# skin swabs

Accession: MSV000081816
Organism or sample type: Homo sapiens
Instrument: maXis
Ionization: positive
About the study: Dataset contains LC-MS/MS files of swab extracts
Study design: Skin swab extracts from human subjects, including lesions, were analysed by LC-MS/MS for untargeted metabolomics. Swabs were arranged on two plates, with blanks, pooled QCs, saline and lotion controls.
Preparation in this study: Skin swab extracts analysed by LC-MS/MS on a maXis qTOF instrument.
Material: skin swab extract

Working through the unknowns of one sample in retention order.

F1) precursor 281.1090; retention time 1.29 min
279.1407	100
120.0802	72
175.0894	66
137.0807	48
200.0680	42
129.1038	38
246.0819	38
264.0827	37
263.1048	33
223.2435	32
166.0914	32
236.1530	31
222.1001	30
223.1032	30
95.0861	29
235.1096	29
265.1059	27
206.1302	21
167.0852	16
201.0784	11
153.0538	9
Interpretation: Neutral losses: NH3 to 264.0827. Small ions: 129.1038 C6H13N2O+, 95.0861 C7H11+. Formula: undetermined. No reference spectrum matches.

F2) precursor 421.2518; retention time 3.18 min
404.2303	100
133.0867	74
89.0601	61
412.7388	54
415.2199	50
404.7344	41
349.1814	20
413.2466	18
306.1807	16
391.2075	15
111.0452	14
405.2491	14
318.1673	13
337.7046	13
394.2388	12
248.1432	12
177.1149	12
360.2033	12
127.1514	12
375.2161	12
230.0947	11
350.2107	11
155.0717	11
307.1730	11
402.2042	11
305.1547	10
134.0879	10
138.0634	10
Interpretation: Neutral losses: HCN to 394.2388. Small ions: 89.0601 C4H9O2+. Often a marker: 89.0601 (polyethylene glycol unit); isomers are possible. Formula: undetermined. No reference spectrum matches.

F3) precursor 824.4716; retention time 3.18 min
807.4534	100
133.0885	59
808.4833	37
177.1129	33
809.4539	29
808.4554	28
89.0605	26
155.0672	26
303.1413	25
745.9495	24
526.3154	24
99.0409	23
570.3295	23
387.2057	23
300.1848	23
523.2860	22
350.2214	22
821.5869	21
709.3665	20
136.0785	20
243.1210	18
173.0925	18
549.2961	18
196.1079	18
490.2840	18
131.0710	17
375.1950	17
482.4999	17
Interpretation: Small ions: 89.0605 C4H9O2+. Often a marker: 89.0605 (polyethylene glycol unit); isomers are possible. Formula: undetermined. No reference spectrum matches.
